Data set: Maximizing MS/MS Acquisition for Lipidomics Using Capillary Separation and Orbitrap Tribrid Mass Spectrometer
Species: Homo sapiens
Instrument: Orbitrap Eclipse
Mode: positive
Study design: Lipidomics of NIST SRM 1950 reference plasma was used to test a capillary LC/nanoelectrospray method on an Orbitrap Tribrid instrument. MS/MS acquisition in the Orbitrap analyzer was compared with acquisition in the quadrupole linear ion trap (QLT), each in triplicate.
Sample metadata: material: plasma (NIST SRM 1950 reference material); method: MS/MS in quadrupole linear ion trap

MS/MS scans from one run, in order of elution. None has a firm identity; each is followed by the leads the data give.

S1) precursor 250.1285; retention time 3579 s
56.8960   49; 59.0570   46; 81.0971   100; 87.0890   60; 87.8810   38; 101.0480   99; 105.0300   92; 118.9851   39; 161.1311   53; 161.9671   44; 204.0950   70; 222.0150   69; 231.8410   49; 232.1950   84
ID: Best ion formula, uncertain: C10H20NO6+. Another ion of the same compound would help confirm this. Much of the strong signal is not assigned to this ion.

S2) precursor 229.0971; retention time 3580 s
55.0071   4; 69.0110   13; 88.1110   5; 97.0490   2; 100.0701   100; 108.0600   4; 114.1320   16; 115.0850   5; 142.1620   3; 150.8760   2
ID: Best ion formula, uncertain: C13H13N2O2+. This scan alone may not settle the call. Much of the strong signal is not assigned to this ion.

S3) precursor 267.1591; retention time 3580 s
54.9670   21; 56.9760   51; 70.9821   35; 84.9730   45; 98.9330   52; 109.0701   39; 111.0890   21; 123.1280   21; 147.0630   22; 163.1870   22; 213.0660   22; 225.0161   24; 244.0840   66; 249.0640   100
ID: Best ion formula, uncertain: C15H23O4+. Much of the strong signal is not assigned to this ion.

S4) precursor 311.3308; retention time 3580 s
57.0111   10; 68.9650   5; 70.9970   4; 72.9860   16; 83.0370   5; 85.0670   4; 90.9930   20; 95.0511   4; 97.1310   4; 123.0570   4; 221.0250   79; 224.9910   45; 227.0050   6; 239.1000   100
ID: Reads as siloxane background ion. This scan alone may not settle the call.

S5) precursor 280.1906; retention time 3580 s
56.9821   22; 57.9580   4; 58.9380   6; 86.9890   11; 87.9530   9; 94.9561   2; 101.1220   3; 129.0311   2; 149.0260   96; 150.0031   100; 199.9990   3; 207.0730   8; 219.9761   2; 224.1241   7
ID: Best ion formula, uncertain: C16H26NO3+. Much of the strong signal is not assigned to this ion.

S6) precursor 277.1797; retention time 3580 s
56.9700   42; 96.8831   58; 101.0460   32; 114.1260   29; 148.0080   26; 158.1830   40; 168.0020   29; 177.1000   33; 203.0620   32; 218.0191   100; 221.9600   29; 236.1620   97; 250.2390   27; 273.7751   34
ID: Best ion formula, uncertain: C17H25O3+. This scan alone may not settle the call. Much of the strong signal is not assigned to this ion.

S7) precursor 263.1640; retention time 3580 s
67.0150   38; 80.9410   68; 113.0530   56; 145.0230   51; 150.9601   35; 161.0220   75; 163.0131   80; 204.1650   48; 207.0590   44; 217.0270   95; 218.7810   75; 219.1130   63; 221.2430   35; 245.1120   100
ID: No confident formula. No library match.

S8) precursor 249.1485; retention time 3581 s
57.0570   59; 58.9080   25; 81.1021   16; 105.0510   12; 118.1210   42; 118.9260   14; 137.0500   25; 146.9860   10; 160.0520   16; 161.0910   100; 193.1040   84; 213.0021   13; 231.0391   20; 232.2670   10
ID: Best ion formula, uncertain: C15H21O3+. Much of the strong signal is not assigned to this ion.

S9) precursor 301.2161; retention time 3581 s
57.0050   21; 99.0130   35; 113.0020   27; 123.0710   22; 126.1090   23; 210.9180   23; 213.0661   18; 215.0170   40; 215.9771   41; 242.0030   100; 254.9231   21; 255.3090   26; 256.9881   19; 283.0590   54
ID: No confident formula. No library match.

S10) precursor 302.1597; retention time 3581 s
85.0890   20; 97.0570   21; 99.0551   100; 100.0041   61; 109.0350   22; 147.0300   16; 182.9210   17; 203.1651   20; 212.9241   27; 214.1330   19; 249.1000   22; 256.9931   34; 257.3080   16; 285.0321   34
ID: Ion formula C14H24NO6+; adduct and structure open. This scan alone may not settle the call. Much of the strong signal is not assigned to this ion.

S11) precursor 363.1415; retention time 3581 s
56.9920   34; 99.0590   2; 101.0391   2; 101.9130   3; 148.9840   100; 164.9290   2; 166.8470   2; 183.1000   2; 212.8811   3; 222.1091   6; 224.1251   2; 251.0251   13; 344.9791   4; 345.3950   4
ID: Best ion formula, uncertain: C17H24NaO7+.

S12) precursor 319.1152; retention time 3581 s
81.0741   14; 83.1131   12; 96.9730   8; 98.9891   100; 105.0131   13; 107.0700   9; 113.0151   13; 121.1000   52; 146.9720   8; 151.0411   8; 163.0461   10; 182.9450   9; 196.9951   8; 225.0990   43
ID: Best ion formula, uncertain: C15H20NaO6+. Much of the strong signal is not assigned to this ion.

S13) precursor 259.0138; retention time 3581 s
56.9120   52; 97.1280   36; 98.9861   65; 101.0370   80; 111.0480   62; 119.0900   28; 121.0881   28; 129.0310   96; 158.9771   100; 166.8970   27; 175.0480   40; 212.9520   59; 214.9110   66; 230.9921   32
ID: No confident formula. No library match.

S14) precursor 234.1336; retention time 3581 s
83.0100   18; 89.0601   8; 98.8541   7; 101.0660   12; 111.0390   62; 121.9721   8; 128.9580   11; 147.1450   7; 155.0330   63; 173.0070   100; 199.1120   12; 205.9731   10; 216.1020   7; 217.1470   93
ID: Best ion formula, uncertain: C10H20NO5+. This scan alone may not settle the call. Much of the strong signal is not assigned to this ion.

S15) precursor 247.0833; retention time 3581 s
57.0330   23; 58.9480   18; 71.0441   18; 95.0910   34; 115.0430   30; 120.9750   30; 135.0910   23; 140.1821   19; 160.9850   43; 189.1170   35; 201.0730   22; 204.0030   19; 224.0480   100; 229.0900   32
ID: No confident formula. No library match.

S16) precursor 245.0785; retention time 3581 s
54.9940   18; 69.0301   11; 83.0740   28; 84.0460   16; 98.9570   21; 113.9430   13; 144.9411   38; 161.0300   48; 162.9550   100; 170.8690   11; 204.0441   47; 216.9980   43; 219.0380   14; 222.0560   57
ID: Best ion formula, uncertain: C12H14NaO4+. Much of the strong signal is not assigned to this ion.

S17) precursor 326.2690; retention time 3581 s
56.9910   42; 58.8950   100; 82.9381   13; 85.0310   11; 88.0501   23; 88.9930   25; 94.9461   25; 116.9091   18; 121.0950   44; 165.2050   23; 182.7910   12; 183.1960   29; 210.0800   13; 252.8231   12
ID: Best ion formula, uncertain: C19H36NO3+. Much of the strong signal is not assigned to this ion.

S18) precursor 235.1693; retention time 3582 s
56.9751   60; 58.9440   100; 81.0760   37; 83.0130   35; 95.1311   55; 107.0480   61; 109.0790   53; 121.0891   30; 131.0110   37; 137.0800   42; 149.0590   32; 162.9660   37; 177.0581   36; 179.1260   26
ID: Best ion formula, uncertain: C15H23O2+. Much of the strong signal is not assigned to this ion.

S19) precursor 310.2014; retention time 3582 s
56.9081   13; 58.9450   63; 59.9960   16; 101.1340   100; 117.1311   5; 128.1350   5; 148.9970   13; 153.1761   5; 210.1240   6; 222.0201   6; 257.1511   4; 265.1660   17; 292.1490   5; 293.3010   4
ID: Best ion formula, uncertain: C17H28NO4+. Much of the strong signal is not assigned to this ion.

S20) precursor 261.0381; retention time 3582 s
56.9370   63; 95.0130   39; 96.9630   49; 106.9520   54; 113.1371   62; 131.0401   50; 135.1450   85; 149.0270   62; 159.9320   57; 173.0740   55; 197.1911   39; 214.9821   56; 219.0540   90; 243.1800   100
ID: No confident formula. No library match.

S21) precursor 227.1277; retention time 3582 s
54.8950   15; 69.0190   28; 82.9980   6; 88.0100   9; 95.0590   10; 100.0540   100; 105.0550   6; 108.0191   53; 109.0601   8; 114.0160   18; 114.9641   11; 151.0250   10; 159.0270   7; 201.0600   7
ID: Ion formula C12H19O4+; adduct and structure open. This scan alone may not settle the call. Much of the strong signal is not assigned to this ion.

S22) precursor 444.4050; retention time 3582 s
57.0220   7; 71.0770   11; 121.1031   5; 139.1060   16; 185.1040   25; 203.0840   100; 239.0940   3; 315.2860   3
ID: Ion formula C26H54NO4+; adduct and structure open. This scan alone may not settle the call.

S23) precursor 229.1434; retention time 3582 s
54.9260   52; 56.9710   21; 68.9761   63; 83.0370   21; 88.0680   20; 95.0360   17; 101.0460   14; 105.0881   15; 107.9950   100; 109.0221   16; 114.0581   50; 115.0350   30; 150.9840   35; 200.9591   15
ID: Best ion formula, uncertain: C12H21O4+. Another ion of the same compound would help confirm this.

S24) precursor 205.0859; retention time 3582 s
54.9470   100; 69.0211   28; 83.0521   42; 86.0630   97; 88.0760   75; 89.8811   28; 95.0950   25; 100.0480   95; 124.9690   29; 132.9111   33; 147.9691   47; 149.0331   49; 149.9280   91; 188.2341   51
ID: Best ion formula, uncertain: C12H13O3+. This scan alone may not settle the call. Much of the strong signal is not assigned to this ion.

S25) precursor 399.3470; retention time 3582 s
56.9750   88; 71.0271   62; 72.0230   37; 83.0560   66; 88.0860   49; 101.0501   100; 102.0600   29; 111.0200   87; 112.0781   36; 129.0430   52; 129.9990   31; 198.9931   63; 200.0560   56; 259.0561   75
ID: Best ion formula, uncertain: C24H47O4+. This scan alone may not settle the call. Much of the strong signal is not assigned to this ion.

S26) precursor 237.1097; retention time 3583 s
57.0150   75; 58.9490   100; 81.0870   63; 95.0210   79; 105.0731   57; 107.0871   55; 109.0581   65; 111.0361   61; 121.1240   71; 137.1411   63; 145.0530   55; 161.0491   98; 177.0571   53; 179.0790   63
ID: No confident formula. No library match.

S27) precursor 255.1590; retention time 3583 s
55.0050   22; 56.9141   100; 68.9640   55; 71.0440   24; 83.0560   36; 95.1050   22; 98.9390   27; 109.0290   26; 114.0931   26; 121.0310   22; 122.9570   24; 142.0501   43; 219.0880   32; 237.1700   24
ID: No confident formula. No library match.

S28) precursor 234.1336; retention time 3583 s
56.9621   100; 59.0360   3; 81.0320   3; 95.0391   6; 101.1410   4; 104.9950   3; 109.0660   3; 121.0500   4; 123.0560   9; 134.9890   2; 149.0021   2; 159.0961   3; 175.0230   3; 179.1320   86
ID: Best ion formula, uncertain: C10H20NO5+. This scan alone may not settle the call. Much of the strong signal is not assigned to this ion.

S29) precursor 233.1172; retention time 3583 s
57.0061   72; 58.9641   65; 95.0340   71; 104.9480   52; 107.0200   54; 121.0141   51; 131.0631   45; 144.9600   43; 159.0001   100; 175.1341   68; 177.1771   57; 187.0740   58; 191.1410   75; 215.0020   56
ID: Best ion formula, uncertain: C14H17O3+. Much of the strong signal is not assigned to this ion.
